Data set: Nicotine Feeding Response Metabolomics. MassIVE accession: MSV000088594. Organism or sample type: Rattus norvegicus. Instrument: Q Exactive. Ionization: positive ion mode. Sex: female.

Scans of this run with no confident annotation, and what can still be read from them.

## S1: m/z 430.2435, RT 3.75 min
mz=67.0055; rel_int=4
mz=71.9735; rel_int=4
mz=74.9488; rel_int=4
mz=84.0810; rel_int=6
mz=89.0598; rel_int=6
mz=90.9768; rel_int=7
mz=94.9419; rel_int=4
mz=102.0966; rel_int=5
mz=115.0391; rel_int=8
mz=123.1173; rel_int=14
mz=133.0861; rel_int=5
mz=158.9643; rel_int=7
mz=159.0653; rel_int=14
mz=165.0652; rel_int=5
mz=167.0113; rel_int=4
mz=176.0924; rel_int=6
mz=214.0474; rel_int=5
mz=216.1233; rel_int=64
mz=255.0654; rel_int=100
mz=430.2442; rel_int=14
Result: The ion is C21H36NO8+. This scan alone may not settle the call.

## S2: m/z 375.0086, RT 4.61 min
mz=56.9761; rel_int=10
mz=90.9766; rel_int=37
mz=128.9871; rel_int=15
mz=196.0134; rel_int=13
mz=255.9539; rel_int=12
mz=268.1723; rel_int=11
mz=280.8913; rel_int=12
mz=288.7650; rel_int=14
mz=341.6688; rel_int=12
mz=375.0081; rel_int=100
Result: Reads as inorganic or metal-containing ion. Estimated probability 0.65.

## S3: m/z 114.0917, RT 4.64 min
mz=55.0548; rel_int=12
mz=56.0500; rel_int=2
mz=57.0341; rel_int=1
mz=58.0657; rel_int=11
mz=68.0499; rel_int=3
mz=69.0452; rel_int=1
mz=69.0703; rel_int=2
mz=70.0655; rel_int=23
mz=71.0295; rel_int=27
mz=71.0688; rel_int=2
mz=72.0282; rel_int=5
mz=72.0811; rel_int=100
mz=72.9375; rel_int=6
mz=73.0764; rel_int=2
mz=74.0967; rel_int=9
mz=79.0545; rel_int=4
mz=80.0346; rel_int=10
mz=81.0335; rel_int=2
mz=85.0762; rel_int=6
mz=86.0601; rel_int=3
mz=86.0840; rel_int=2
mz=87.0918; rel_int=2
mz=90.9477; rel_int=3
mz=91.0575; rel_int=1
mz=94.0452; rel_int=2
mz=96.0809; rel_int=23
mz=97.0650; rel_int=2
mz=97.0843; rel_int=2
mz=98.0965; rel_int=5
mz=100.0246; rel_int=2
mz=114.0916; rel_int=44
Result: C6H12NO+; most likely C6H11NO as [M+H]+. No structure assigned. Estimated probability 0.87.
Annotated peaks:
114.0916 precursor
96.0809 C6H10N+ loss of H2O
79.0545 C6H7+ loss of H2O + NH3
72.0811 C4H10N+ loss of C2H2O
70.0655 C4H8N+ loss of C2H4O
58.0657 C3H8N+ loss of C3H4O
55.0548 C4H7+ loss of C2H5NO
Structure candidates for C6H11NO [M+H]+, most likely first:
3-iminohexan-2-one, CCCC(=N)C(C)=O, p=0.08
2-Acetylpyrrolidine, CC(=O)C1CCCN1, p=0.05
5-iminohexan-2-one, CC(=N)CCC(C)=O, p=0.03
something else, p=0.84

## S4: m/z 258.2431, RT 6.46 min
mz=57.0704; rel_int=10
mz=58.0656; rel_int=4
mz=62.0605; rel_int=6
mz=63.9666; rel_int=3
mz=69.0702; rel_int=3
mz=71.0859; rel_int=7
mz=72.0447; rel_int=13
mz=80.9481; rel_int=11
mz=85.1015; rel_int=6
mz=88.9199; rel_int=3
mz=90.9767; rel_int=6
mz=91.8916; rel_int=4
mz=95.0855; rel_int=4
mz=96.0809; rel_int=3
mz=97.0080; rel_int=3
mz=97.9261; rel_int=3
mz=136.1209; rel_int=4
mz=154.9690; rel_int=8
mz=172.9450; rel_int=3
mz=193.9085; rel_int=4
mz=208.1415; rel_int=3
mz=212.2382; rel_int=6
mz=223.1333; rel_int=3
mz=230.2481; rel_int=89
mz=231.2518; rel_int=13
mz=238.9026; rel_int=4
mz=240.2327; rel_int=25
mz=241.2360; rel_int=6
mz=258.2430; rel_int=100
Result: C15H32NO2+; most likely C15H31NO2 as [M+H]+. No structure assigned. Estimated probability 0.90.
Annotated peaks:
258.2430 precursor
240.2327 C15H30NO+ loss of H2O
230.2481 C14H32NO+ loss of CO
212.2382 C14H30N+ loss of CH2O2
95.0855 C7H11+ loss of C8H21NO2
85.1015 C6H13+ loss of C9H19NO2
72.0447 C3H6NO+ loss of C12H26O
71.0859 C5H11+ loss of C10H21NO2
62.0605 C2H8NO+ loss of C13H24O
58.0656 C3H8N+
57.0704 C4H9+
Structure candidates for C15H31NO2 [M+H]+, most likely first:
CCCCCCCCCCCCN(C=O)CCO (in silico), p=0.20
something else, p=0.80

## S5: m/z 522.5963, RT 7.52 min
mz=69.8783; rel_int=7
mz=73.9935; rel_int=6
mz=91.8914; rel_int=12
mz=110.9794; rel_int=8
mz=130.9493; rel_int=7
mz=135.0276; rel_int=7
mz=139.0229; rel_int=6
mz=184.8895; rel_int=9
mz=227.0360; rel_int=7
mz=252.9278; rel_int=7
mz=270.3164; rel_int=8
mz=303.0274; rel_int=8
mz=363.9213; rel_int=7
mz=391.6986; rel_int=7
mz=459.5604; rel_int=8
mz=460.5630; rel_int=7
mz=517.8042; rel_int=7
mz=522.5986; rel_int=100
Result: Reads as inorganic or metal-containing ion. Estimated probability 0.65.

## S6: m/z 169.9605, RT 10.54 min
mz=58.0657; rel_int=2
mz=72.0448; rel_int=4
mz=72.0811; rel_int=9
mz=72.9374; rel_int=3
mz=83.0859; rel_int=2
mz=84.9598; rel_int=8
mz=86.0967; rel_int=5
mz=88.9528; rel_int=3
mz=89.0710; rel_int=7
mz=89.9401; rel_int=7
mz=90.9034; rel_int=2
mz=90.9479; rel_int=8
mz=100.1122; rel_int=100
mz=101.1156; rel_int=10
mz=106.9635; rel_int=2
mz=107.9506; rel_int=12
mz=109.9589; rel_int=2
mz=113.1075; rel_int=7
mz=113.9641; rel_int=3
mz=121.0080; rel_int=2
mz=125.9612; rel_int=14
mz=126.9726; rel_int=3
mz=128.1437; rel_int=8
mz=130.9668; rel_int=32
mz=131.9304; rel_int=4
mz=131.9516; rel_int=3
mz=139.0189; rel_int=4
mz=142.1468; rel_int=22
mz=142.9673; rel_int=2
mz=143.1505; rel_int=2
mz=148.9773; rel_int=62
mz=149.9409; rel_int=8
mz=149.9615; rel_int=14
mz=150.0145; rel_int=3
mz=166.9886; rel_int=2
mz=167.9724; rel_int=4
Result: No confident formula. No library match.
